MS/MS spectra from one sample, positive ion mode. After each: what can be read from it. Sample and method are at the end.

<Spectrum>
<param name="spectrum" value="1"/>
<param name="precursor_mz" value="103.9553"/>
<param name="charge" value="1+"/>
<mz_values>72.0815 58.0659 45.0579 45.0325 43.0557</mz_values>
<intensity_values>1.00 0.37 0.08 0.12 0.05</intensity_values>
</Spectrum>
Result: Formula: undetermined. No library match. RT 3313 s.

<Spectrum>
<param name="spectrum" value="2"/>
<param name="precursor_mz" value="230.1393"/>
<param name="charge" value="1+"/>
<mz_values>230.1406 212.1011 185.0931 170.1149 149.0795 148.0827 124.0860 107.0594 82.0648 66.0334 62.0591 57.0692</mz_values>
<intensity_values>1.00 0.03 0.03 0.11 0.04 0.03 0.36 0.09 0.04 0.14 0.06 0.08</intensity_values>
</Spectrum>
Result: Tentative composition C12H16N5+. Estimated probability 0.77. RT 3320 s.
Peak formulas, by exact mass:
- 57.0692 = C4H9+
- 66.0334 = C4H4N+
- 82.0648 = C5H8N+
- 107.0594 = C6H7N2+
- 124.0860 = C6H10N3+
- 230.1406 = precursor

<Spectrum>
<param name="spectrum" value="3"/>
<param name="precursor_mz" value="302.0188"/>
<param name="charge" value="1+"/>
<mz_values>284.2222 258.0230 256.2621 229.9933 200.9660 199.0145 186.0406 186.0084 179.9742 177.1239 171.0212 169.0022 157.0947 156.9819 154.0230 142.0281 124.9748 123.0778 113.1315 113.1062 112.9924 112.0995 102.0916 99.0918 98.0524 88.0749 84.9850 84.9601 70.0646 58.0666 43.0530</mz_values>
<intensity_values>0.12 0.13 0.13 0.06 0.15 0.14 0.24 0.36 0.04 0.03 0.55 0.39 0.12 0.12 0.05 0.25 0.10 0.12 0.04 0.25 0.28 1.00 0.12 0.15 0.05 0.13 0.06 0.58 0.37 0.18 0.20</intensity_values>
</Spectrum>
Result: Fragments with one fitting formula: 99.0918 C5H11N2+, 88.0749 C4H10NO+, 70.0646 C4H8N+. Possible markers: 70.0646 (proline immonium). Formula: undetermined. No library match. RT 3321 s.

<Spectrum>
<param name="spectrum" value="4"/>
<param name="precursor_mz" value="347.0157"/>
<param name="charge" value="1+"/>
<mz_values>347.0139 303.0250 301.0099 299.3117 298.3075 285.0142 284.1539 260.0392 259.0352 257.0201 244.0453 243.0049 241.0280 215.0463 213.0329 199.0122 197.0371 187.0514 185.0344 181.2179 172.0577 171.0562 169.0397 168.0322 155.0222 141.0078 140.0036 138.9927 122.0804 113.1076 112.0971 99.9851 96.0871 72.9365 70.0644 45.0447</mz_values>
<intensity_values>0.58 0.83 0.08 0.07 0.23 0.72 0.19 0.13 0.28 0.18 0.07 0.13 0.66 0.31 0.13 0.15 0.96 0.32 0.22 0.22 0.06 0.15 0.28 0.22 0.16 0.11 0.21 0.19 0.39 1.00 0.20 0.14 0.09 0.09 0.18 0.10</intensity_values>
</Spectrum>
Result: Precursor loses CO2 to 303.0250. Fragments with one fitting formula: 122.0804 C4H12NO3+, 113.1076 C6H13N2+, 70.0644 C4H8N+. Possible markers: 70.0644 (proline immonium). Formula: undetermined. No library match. RT 3322 s.

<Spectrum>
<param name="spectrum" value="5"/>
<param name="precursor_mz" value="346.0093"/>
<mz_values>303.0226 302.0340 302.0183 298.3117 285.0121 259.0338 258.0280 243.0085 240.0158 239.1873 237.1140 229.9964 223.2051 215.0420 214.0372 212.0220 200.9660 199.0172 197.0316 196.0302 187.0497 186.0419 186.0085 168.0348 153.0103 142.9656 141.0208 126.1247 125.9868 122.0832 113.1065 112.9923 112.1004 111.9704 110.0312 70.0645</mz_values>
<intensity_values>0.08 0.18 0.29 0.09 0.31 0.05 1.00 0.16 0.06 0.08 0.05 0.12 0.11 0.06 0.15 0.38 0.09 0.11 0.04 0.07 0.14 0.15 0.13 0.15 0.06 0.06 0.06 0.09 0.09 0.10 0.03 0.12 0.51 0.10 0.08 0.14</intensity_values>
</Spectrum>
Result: Precursor loses CO2 to 302.0183. Fragments with one fitting formula: 70.0645 C4H8N+. Formula: undetermined. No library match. RT 3328 s.

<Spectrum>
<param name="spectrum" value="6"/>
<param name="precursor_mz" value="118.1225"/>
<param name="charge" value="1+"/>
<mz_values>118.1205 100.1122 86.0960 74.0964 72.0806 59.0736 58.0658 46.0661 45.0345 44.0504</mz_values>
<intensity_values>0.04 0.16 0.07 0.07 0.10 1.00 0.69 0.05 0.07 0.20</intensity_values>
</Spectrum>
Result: Likely N,N-Diethylethanolamine, CCN(CC)CCO (C6H15NO, [M+H]+). Likely class: Organonitrogen compounds. Estimated probability 0.80. RT 3334 s.
Peak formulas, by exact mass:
- 44.0504 = C2H6N+ (loss of C4H10O)
- 46.0661 = C2H8N+ (loss of C4H8O)
- 58.0658 = C3H8N+ (loss of C3H8O)
- 72.0806 = C4H10N+ (loss of C2H6O)
- 74.0964 = C4H12N+ (loss of C2H4O)
- 86.0960 = C5H12N+ (loss of CH4O)
- 100.1122 = C6H14N+ (loss of H2O)
Ranked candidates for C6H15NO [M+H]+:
- 80% N,N-Diethylethanolamine, CCN(CC)CCO
- 20% none of these

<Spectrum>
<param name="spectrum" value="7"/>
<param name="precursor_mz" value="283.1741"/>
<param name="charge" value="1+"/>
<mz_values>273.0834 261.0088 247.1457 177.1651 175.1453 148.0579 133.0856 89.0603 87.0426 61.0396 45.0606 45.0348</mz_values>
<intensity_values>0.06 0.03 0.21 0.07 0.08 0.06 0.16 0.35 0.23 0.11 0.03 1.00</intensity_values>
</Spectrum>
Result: Tentative composition C12H27O7+. A better scan would help confirm this. RT 3335 s.

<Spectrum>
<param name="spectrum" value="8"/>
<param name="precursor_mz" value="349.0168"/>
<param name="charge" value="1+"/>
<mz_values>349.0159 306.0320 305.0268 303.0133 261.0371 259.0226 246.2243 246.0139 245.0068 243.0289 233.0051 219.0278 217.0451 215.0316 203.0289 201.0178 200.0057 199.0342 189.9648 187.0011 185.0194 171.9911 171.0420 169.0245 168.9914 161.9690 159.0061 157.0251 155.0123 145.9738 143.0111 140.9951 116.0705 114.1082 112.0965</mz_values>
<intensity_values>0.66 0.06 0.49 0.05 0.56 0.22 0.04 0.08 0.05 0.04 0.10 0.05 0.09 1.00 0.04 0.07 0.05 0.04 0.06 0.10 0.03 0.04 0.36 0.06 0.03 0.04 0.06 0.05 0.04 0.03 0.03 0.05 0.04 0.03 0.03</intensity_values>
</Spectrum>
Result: Precursor loses CO2 to 305.0268. Formula candidates: C9H10N4O9P+ (score 0.08, explains 97%). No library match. RT 3341 s.

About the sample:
Species: Homo sapiens
Mass spectrometer: 6545 Q-TOF LC/MS
Dose: 2 uL injection
Data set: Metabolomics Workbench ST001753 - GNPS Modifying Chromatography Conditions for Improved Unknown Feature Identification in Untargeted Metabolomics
